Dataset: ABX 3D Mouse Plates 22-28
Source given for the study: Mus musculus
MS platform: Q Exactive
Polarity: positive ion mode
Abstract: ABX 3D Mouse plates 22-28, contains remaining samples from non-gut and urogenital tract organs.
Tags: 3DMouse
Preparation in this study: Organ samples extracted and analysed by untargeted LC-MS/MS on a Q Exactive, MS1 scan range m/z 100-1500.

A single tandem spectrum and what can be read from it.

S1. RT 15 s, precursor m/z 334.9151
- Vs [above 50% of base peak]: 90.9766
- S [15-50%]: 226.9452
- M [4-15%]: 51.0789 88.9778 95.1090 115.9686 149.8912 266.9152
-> Likely inorganic or metal-containing ion.
